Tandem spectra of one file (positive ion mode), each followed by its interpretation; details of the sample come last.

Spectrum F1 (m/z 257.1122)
70.029/5 "C3H4NO+"
83.049/6 "C5H7O+"
89.060/5 "C4H9O2+"
100.076/100 "C5H10NO+"
101.060/48 "C5H9O2+"
112.039/11 "C5H6NO2+"
129.055/4
133.086/3
136.076/3
138.128/7 "C9H16N+"
151.074/6
152.070/5 "C8H10NO2+"
165.089/4
179.081/6 "C9H11N2O2+ (loss of C2H6O3)"
180.065/13 "C9H10NO3+ (loss of C2H7NO2)"
194.079/4
197.094/5
208.133/12
211.108/13 "C10H15N2O3+ (loss of CH2O2)"
212.037/15
221.094/4
239.104/14
239.147/3
240.159/21
ID: Ion formula probably C11H17N2O5+. RT 0.8 min.

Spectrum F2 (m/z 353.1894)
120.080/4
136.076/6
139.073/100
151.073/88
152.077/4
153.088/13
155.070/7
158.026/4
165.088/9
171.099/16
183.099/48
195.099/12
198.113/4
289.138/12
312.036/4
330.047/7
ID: By mass alone: 155.070 C8H11O3+, 136.076 C8H10NO+. No formula scored well. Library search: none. RT 0.8 min.

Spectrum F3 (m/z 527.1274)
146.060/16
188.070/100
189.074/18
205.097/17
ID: No formula scored well. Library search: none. RT 0.9 min.

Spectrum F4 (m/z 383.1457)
139.073/11 "C6H12NaO2+"
151.072/15 "C7H12NaO2+"
183.099/5 "C8H16NaO3+"
195.099/3
203.068/100 "C10H12NaO3+"
204.071/6
ID: Ion formula probably C20H24NaO6+. RT 0.9 min.

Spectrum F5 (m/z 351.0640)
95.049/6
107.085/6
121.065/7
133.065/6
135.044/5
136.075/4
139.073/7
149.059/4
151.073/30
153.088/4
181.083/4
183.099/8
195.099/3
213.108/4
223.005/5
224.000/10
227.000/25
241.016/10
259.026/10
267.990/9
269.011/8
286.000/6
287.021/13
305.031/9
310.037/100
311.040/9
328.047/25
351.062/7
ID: Reads as iron adduct ion (FeC14H19N2O5+). RT 1.1 min.

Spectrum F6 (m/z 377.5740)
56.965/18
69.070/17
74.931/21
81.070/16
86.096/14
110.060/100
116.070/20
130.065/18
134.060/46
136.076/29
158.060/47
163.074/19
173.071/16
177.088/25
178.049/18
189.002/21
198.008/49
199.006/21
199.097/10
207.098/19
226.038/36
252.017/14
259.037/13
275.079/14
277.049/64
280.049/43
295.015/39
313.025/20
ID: By mass alone: 136.076 C8H10NO+, 130.065 C9H8N+, 116.070 C5H10NO2+, 110.060 C6H8NO+, 86.096 C5H12N+, 81.070 C6H9+, 69.070 C5H9+. No formula scored well. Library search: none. RT 1.2 min.

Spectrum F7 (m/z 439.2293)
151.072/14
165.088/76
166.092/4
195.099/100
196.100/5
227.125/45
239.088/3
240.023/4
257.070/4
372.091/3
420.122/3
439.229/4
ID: No formula scored well. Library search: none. RT 1.3 min.

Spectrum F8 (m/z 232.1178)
57.034/17 "C3H5O+"
71.049/20 "C4H7O+"
72.081/99 "C4H10N+"
79.054/18 "C6H7+"
81.070/18 "C6H9+"
86.096/84 "C5H12N+"
93.070/18 "C7H9+"
95.049/30 "C6H7O+"
99.044/21 "C5H7O2+"
111.044/18 "C6H7O2+"
114.091/18 "C6H12NO+"
126.091/60 "C7H12NO+"
128.107/100 "C7H14NO+"
144.102/22 "C7H14NO2+ (loss of C3H4O3)"
151.073/72
153.078/18
154.086/35 "C8H12NO2+ (loss of C2H6O3)"
156.102/24 "C8H14NO2+ (loss of C2H4O3)"
163.075/20
165.091/24
172.097/40 "C8H14NO3+ (loss of C2H4O2)"
179.070/21 "C10H11O3+ (loss of 2 H2O + NH3)"
189.103/21
190.107/55 "C8H16NO4+ (loss of C2H2O)"
191.069/16
197.081/20 "C10H13O4+ (loss of H2O + NH3)"
214.053/18
217.073/16
ID: Ion formula probably C10H18NO5+. RT 1.5 min.
Possible structures for C10H17NO5 [M+H]+ (probability): 2-acetamidooctanedioic acid, CC(=O)NC(CCCCCC(=O)O)C(=O)O (14%); none of these (86%)

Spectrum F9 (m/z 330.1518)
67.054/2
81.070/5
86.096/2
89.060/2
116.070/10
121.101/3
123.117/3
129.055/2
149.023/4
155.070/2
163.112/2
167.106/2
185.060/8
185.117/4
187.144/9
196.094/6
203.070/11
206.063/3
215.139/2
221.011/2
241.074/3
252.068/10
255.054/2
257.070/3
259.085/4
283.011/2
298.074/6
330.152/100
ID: By mass alone: 163.112 C11H15O+, 129.055 C6H9O3+, 123.117 C9H15+, 121.101 C9H13+, 116.070 C5H10NO2+, 89.060 C4H9O2+, 86.096 C5H12N+, 81.070 C6H9+, 67.054 C5H7+. No formula scored well. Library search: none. RT 1.7 min.

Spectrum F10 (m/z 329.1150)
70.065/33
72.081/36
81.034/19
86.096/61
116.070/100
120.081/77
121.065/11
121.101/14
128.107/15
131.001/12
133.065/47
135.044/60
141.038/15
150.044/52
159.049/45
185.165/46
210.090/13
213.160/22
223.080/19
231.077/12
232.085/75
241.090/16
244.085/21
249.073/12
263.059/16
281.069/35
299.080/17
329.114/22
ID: By mass alone: 128.107 C7H14NO+, 121.101 C9H13+, 121.065 C8H9O+, 120.081 C8H10N+, 116.070 C5H10NO2+, 86.096 C5H12N+, 81.034 C5H5O+, 72.081 C4H10N+, 70.065 C4H8N+. No formula scored well. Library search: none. RT 2.3 min.

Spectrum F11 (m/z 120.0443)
65.039/10 "C5H5+ (loss of C2HNO)"
92.049/65 "C6H6N+ (loss of CO)"
93.053/2
93.070/3
120.044/100 "precursor"
ID: [M+H-H2O]+ of C7H7NO2; best candidate, uncertain: 2-Aminobenzoic acid, Nc1ccccc1C(=O)O. RT 3.1 min.
Possible structures for C7H7NO2 [M+H-H2O]+ (probability): 2-Aminobenzoic acid, Nc1ccccc1C(=O)O (56%); none of these (44%)

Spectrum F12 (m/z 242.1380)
69.034/8 "C4H5O+"
81.070/18 "C6H9+"
85.028/12 "C4H5O2+"
93.070/8 "C7H9+"
95.085/10 "C7H11+"
99.080/21 "C6H11O+"
100.076/7
111.044/11 "C6H7O2+"
119.085/8 "C9H11+"
123.080/7 "C8H11O+"
135.080/8 "C9H11O+"
137.096/7 "C9H13O+"
138.128/8
140.107/18
151.073/14
153.091/10 "C9H13O2+ (loss of C3H7NO2)"
163.073/31
165.091/13 "C10H13O2+ (loss of C2H7NO2)"
167.070/11 "C9H11O3+ (loss of C3H9NO)"
171.002/8
181.084/19
182.117/100 "C10H16NO2+ (loss of C2H4O2)"
183.101/21 "C10H15O3+ (loss of C2H5NO)"
198.149/17 "C11H20NO2+ (loss of CO2)"
200.128/15 "C10H18NO3+ (loss of C2H2O)"
223.086/42
224.089/9
242.140/11 "precursor"
ID: Ion formula probably C12H20NO4+. Another ion of the same compound would help confirm this. RT 3.4 min.

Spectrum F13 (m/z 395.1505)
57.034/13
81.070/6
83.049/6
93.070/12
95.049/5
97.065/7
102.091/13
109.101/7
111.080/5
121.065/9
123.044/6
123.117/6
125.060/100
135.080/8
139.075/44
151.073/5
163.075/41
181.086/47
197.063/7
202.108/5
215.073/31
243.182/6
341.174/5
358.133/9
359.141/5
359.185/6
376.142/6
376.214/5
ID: By mass alone: 135.080 C9H11O+, 125.060 C7H9O2+, 123.117 C9H15+, 123.044 C7H7O2+, 121.065 C8H9O+, 109.101 C8H13+, 102.091 C5H12NO+, 97.065 C6H9O+, 95.049 C6H7O+, 93.070 C7H9+, 83.049 C5H7O+, 81.070 C6H9+, 57.034 C3H5O+. No formula scored well. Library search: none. RT 3.7 min.

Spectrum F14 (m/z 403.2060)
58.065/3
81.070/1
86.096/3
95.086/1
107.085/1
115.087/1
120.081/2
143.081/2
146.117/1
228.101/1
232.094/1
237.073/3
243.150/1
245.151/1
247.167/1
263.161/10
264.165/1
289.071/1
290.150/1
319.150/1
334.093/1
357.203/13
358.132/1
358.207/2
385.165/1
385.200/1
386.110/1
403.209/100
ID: By mass alone: 146.117 C7H16NO2+, 143.081 C6H11N2O2+, 120.081 C8H10N+, 115.087 C5H11N2O+, 107.085 C8H11+, 95.086 C7H11+, 86.096 C5H12N+, 81.070 C6H9+, 58.065 C3H8N+. No formula scored well. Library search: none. RT 4.1 min.

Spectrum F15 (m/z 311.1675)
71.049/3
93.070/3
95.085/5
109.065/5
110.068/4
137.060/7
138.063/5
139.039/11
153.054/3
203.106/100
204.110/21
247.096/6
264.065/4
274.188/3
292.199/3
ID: Ion C16H24NO5+, likely [M+NH4]+ of C16H20O5; structure open. What was isolated is the M+1 isotope of that ion. RT 4.2 min.

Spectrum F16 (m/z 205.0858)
105.070/17 "C8H9+"
107.049/5 "C7H7O+ (loss of C5H6O2)"
119.049/4 "C8H7O+ (loss of C4H6O2)"
119.085/3 "C9H11+ (loss of C3H2O3)"
121.101/3 "C9H13+ (loss of C3O3)"
122.096/15
131.085/9 "C10H11+ (loss of C2H2O3)"
135.044/8 "C8H7O2+ (loss of C4H6O)"
144.057/3
145.065/18 "C10H9O+ (loss of C2H4O2)"
145.084/5
145.101/8
147.044/10 "C9H7O2+ (loss of C3H6O)"
159.080/18 "C11H11O+ (loss of CH2O2)"
159.117/5
161.060/5 "C10H9O2+ (loss of C2H4O)"
163.075/7 "C10H11O2+ (loss of C2H2O)"
164.034/4
164.107/13
165.091/5
169.064/3 "C12H9O+ (loss of 2 H2O)"
177.054/7 "C10H9O3+ (loss of C2H4)"
177.091/6 "C11H13O2+ (loss of CO)"
187.075/34 "C12H11O2+ (loss of H2O)"
187.110/3
187.148/3
188.034/29
205.086/100 "precursor"
ID: Ion C12H13O3+, likely [M+H]+ of C12H12O3; structure open. RT 4.6 min.

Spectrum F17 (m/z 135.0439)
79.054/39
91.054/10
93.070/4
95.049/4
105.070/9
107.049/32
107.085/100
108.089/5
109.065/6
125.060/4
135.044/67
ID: The ion is C8H7O2+. RT 4.8 min.

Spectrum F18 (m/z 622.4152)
58.065/28 "C3H8N+"
72.081/12 "C4H10N+"
84.081/6 "C5H10N+"
86.060/14 "C4H8NO+"
100.076/7 "C5H10NO+"
100.112/29 "C6H14N+"
114.055/62 "C5H8NO2+"
128.070/20 "C6H10NO2+"
157.097/42 "C7H13N2O2+"
171.113/12 "C8H15N2O2+"
175.108/8 "C7H15N2O3+"
182.117/7 "C10H16NO2+"
186.112/6 "C9H16NO3+"
194.117/41 "C11H16NO2+"
208.133/100 "C12H18NO2+"
213.159/17 "C11H21N2O2+"
224.164/8 "C13H22NO2+"
226.143/10 "C12H20NO3+"
269.186/8 "C14H25N2O3+"
271.165/14 "C13H23N2O4+"
354.238/16 "C18H32N3O4+"
368.254/8 "C19H34N3O4+"
382.270/11 "C20H36N3O4+"
467.323/85 "C24H43N4O5+"
468.326/11
495.318/83 "C25H43N4O6+"
496.321/10
622.417/52 "precursor"
ID: Tentatively Homodestcardin, CCC(C)C1NC(=O)C2C(C)CCN2C(=O)C(CC(C)C)OC(=O)CCNC(=O)C(C)N(C)C(=O)C(C(C)CC)N(C)C1=O or a related isomer (C32H55N5O7, [M+H]+). Likely class: Peptidomimetics. RT 6.1 min.
Possible structures for C32H55N5O7 [M+H]+ (probability): Homodestcardin, CCC(C)C1NC(=O)C2C(C)CCN2C(=O)C(CC(C)C)OC(=O)CCNC(=O)C(C)N(C)C(=O)C(C(C)CC)N(C)C1=O (38%); CCC(C)C1C(=O)N(C)C(C)C(=O)NCCC(=O)OC(CC(C)C)C(=O)N2CCCC2C(=O)NC(C)(C(C)CC)C(=O)N1C (6%); CCC(C)C1NC(=O)C2C(C)CCN2C(=O)C(C(C)CC)OC(=O)CCNC(=O)C(C)N(C)C(=O)C(C(C)CC)N(C)C1=O (in silico) (3%); none of these (53%)

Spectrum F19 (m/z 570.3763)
81.070/10 "C6H9+"
83.085/5 "C6H11+"
85.065/21 "C5H9O+"
95.085/11 "C7H11+"
107.049/100 "C7H7O+"
107.085/9 "C8H11+"
109.101/11 "C8H13+"
119.085/5 "C9H11+"
121.101/10 "C9H13+"
123.117/7 "C9H15+"
127.075/11 "C7H11O2+"
133.065/19 "C9H9O+"
133.101/5 "C10H13+"
135.117/7 "C10H15+"
150.091/8 "C9H12NO+"
159.117/5 "C12H15+"
161.132/8 "C12H17+"
168.102/55 "C9H14NO2+"
175.148/5 "C13H19+"
192.101/5 "C11H14NO2+"
194.081/9 "C10H12NO3+"
278.138/10 "C15H20NO4+"
370.237/5 "C23H32NO3+"
426.300/7 "C27H40NO3+"
508.378/5 "C33H50NO3+ (loss of CH2O3)"
529.194/6
534.357/10 "C34H48NO4+ (loss of 2 H2O)"
552.368/14 "C34H50NO5+ (loss of H2O)"
ID: Ion C34H52NO6+, likely [M+H]+ of C34H51NO6; structure open. RT 6.4 min.

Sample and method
Instrument: Q Exactive
Study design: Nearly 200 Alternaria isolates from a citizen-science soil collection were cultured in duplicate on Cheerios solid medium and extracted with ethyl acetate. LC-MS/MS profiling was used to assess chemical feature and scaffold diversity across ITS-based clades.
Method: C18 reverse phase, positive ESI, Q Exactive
Run type: pooled QC
Data set: Chemical and Genetic Fungal Diversity
